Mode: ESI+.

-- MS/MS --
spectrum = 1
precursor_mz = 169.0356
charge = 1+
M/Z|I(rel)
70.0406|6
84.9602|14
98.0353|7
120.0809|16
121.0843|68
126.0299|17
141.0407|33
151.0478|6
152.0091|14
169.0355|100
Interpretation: Composition C5H5N4O3+; not identified further. Eluted at 0.4 min.

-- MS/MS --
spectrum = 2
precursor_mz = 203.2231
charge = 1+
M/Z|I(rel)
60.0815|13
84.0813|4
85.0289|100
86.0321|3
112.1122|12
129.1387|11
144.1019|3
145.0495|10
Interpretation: Composition C10H27N4+; not identified further. Some main peaks are unassigned, so the spectrum may be mixed. Eluted at 0.4 min.

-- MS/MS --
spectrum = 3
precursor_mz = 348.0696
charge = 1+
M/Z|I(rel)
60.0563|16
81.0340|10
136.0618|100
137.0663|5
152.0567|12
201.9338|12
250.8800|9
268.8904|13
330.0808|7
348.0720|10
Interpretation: Tentatively adenosine 5'-monophosphate, Nc1ncnc2c1ncn2C1OC(COP(=O)(O)O)C(O)C1O (C10H14N5O7P, [M+H]+). Eluted at 0.4 min.
Annotated peaks: m/z 81.0340 C5H5O+; m/z 348.0720 precursor
Structure candidates for C10H14N5O7P [M+H]+, most likely first: adenosine 5'-monophosphate, Nc1ncnc2c1ncn2C1OC(COP(=O)(O)O)C(O)C1O: 0.61; 2'-Adenylic acid, Nc1ncnc2c1ncn2C1OC(CO)C(O)C1OP(=O)(O)O: 0.06; 3'-AMP, Nc1ncnc2c1ncn2C1OC(CO)C(OP(=O)(O)O)C1O: 0.05; something else: 0.28

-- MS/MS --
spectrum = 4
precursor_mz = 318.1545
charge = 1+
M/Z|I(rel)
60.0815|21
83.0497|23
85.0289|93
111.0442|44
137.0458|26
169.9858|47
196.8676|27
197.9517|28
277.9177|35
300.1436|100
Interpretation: Tentatively the lipid CAR 7:2;O3 (C14H23NO7, [M+H]+). Eluted at 0.4 min.
Annotated peaks: m/z 60.0815 C3H10N+; m/z 83.0497 C5H7O+; m/z 85.0289 C4H5O2+; m/z 111.0442 C6H7O2+; m/z 137.0458 C4H9O5+ loss of C10H15NO2; m/z 300.1436 C14H22NO6+ loss of H2O

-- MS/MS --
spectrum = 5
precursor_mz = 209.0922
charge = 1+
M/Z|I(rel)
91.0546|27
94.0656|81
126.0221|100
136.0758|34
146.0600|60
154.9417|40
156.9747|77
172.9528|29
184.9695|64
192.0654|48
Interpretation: Likely Kynurenine, Nc1ccccc1C(=O)CC(N)C(=O)O (C10H12N2O3, [M+H]+). Eluted at 0.4 min.
Annotated peaks: m/z 91.0546 C7H7+ loss of C3H6N2O3; m/z 94.0656 C6H8N+ (piece *c1ccccc1N); m/z 136.0758 C8H10NO+ (piece *CC(=O)c1ccccc1N); m/z 146.0600 C9H8NO+ loss of CH5NO2; m/z 192.0654 C10H10NO3+ loss of NH3
Structure candidates for C10H12N2O3 [M+H]+, most likely first: Kynurenine, Nc1ccccc1C(=O)CC(N)C(=O)O: 0.84; something else: 0.16

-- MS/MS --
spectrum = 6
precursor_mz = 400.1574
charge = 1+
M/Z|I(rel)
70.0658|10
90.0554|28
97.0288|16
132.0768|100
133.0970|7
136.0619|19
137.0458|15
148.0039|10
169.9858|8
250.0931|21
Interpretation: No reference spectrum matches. No confident formula. Low-mass fragments fit 133.0970 C5H13N2O2+, 97.0288 C5H5O2+, 90.0554 C3H8NO2+, 70.0658 C4H8N+. Eluted at 0.3 min.

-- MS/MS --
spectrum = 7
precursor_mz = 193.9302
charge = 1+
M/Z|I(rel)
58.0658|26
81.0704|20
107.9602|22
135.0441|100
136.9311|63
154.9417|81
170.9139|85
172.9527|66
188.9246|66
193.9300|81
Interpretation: Reads as iron adduct ion (FeC3H5NO3Cl+). This scan alone may not settle the call. Eluted at 0.4 min.

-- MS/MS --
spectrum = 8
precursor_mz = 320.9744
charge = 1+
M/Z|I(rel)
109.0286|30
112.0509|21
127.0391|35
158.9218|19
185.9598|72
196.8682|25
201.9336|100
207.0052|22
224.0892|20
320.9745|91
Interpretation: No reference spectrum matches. No confident formula. Losses from the precursor: C6H10O5 to 158.9218. Eluted at 0.4 min.

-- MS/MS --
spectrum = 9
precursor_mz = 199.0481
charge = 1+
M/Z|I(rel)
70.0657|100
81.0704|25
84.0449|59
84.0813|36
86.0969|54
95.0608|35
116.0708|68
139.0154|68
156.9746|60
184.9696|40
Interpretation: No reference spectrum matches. No confident formula. Low-mass fragments fit 116.0708 C5H10NO2+, 95.0608 C5H7N2+, 84.0449 C4H6NO+. Eluted at 0.3 min.

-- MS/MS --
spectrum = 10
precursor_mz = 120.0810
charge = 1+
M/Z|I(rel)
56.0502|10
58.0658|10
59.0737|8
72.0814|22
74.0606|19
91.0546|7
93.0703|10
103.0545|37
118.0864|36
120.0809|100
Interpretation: Composition C8H10N+; not identified further. Eluted at 0.4 min.

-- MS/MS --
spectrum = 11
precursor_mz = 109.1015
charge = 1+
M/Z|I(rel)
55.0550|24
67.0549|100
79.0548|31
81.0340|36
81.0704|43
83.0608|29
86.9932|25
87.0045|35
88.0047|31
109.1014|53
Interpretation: Tentative composition C8H13+. This scan alone may not settle the call. Eluted at 0.4 min.

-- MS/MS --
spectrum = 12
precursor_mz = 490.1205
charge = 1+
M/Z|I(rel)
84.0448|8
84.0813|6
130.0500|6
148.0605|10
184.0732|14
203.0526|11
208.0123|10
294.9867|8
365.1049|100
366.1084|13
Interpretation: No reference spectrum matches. Formula candidates: C18H25N3O11P+ 0.14. Low-mass fragments fit 130.0500 C5H8NO3+, 84.0813 C5H10N+, 84.0448 C4H6NO+. Eluted at 0.3 min.

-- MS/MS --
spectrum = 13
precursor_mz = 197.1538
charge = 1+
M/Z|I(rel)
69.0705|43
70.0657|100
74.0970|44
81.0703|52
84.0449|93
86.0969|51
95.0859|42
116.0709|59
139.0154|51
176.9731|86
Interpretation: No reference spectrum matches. No confident formula. Low-mass fragments fit 95.0859 C7H11+, 81.0703 C6H9+, 74.0970 C4H12N+, 69.0705 C5H9+. Eluted at 0.4 min.

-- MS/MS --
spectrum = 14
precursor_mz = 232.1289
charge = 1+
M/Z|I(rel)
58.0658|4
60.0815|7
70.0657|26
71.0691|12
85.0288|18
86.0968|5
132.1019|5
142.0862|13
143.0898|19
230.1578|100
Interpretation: Tentative composition C9H18N3O4+. This spectrum alone may not be enough to confirm it. Eluted at 0.4 min.

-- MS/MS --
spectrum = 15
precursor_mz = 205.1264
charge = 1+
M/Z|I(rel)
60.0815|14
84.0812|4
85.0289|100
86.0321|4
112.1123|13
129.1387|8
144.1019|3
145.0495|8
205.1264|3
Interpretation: Tentatively Acetylcarnitine, CC(=O)OC(CC(=O)O)C[N+](C)(C)C or a related isomer (C9H18NO4, [M]+). What was isolated is the M+1 isotope of that ion. Eluted at 0.3 min.

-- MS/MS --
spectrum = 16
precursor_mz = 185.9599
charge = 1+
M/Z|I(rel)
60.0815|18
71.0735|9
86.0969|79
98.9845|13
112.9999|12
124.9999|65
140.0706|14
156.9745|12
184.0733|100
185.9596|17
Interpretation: Reads as inorganic or metal-containing ion. This scan alone may not settle the call. Eluted at 0.3 min.

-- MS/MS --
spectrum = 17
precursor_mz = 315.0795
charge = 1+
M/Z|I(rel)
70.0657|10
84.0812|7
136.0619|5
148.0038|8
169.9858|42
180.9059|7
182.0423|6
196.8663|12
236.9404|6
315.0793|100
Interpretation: Tentatively EDTA, O=C(O)CN(CCN(CC(=O)O)CC(=O)O)CC(=O)O (C10H16N2O8, [M+Na]+). Eluted at 0.3 min.
Annotated peaks: m/z 70.0657 C4H8N+; m/z 84.0812 C5H10N+; m/z 182.0423 C6H9NNaO4+ loss of C4H7NO4; m/z 315.0793 precursor
Structure candidates for C10H16N2O8 [M+Na]+, most likely first: EDTA, O=C(O)CN(CCN(CC(=O)O)CC(=O)O)CC(=O)O: 0.70; O=CC(O)N(CCN(CC(=O)O)CC(=O)O)CC(=O)O: 0.03; something else: 0.27

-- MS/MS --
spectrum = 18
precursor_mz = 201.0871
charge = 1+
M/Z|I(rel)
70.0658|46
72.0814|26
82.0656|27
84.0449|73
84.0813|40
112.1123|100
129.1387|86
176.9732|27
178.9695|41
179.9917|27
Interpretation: Tentative composition C8H13N2O4+. This spectrum alone may not be enough to confirm it. Eluted at 0.4 min.
Annotated peaks: m/z 70.0658 C4H8N+ loss of C4H5NO4; m/z 72.0814 C4H10N+ loss of C4H3NO4; m/z 82.0656 C5H8N+ loss of C3H5NO4; m/z 84.0449 C4H6NO+ loss of C4H7NO3; m/z 84.0813 C5H10N+ loss of C3H3NO4

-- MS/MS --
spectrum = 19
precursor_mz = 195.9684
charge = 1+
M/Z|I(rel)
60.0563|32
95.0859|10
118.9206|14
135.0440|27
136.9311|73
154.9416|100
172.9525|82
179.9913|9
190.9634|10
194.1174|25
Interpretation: Reads as metal adduct ion. Eluted at 0.4 min.

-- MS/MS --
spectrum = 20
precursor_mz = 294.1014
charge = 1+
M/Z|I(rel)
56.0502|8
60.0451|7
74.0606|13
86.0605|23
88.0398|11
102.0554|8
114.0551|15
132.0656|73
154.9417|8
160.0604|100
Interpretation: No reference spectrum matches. Formula candidates: C11H20NO6S+ 0.22. Low-mass fragments fit 132.0656 C5H10NO3+, 114.0551 C5H8NO2+, 102.0554 C4H8NO2+, 88.0398 C3H6NO2+, 86.0605 C4H8NO+, 74.0606 C3H8NO+, 60.0451 C2H6NO+, 56.0502 C3H6N+. Eluted at 0.4 min.

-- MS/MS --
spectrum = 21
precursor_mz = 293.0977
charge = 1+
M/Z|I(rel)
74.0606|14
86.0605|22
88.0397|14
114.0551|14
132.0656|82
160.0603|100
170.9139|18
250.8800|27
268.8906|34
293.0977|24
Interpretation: Likely EDTA, O=C(O)CN(CCN(CC(=O)O)CC(=O)O)CC(=O)O (C10H16N2O8, [M+H]+). Eluted at 0.4 min.
Annotated peaks: m/z 74.0606 C3H8NO+; m/z 86.0605 C4H8NO+; m/z 88.0397 C3H6NO2+; m/z 114.0551 C5H8NO2+ loss of C5H9NO6; m/z 132.0656 C5H10NO3+ loss of C5H7NO5; m/z 160.0603 C6H10NO4+ (piece *CCN(CC(=O)O)CC(=O)O); m/z 293.0977 precursor
Structure candidates for C10H16N2O8 [M+H]+, most likely first: EDTA, O=C(O)CN(CCN(CC(=O)O)CC(=O)O)CC(=O)O: 0.89; something else: 0.11

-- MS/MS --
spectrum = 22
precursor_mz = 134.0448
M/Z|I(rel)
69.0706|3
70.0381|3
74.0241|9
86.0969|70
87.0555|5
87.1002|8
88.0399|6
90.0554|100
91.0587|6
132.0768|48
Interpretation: Ion C4H8NO4+, likely [M+H]+ of C4H7NO4; structure open. Some main peaks are unassigned, so the spectrum may be mixed. Eluted at 0.4 min.

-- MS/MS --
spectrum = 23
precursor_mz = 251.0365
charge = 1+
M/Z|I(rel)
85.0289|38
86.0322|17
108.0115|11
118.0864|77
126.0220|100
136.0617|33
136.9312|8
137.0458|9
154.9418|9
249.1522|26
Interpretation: Tentatively Taurine, NCCS(=O)(=O)O (C2H7NO3S, [2M+H]+). This ion alone may not settle the call. Eluted at 0.4 min.
Annotated peaks: m/z 85.0289 C4H5O2+ loss of H10N2O4S2; m/z 108.0115 C2H6NO2S+ loss of C2H9NO4S; m/z 126.0220 C2H8NO3S+ loss of C2H7NO3S; m/z 136.0617 C4H10NO4+ loss of H5NO2S2; m/z 137.0458 C4H9O5+ loss of H6N2OS2

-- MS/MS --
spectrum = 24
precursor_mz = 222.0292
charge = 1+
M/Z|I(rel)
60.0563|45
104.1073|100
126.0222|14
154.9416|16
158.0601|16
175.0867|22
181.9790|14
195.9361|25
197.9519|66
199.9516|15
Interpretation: Tentative composition C5H14KNO4P+. This scan alone may not settle the call. Some main peaks are unassigned, so the spectrum may be mixed. Eluted at 0.3 min.

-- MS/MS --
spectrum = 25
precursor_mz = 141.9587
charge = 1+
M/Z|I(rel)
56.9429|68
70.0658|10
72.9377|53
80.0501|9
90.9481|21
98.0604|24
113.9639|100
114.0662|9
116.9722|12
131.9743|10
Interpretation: Reads as iron adduct ion (FeC3H4NO2+). Eluted at 0.4 min.

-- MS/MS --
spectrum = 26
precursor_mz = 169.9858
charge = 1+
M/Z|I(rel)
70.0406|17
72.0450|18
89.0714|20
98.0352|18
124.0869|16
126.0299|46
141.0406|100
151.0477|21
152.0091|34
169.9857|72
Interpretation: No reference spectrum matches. No confident formula. Eluted at 0.3 min.

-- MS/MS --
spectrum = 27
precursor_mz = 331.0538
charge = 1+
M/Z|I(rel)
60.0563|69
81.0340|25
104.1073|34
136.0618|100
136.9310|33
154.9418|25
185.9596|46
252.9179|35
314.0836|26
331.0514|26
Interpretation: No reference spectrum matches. No confident formula. Low-mass fragments fit 104.1073 C5H14NO+, 81.0340 C5H5O+. Eluted at 0.4 min.

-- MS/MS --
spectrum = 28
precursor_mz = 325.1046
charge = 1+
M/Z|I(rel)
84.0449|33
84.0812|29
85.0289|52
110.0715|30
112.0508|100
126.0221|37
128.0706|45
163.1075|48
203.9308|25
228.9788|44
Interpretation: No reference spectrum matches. No confident formula. Low-mass fragments fit 163.1075 C6H15N2O3+, 112.0508 C4H6N3O+, 110.0715 C5H8N3+, 85.0289 C4H5O2+, 84.0812 C5H10N+, 84.0449 C4H6NO+. Eluted at 0.4 min.

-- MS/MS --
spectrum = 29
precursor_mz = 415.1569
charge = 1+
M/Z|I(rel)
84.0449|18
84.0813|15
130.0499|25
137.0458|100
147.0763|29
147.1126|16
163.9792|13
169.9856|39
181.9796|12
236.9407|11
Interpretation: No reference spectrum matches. Formula candidates: C15H23N6O8+ 0.08. Low-mass fragments fit 147.1126 C6H15N2O2+, 147.0763 C5H11N2O3+, 130.0499 C5H8NO3+, 84.0813 C5H10N+, 84.0449 C4H6NO+. Eluted at 0.3 min.

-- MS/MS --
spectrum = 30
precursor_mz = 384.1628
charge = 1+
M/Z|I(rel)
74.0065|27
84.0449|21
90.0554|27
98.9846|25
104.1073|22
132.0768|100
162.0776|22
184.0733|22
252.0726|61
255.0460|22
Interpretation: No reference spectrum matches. No confident formula. Low-mass fragments fit 104.1073 C5H14NO+, 90.0554 C3H8NO2+, 84.0449 C4H6NO+. Eluted at 0.4 min.

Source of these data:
Organism: Mus musculus
Instrument: Q Exactive
Latitude and longitude as deposited: 35.19 N, 97.44 W
Material: heart slices
Extract: methanol-water (1:1)
Method: C8 column, positive mode, Q Exactive
Study: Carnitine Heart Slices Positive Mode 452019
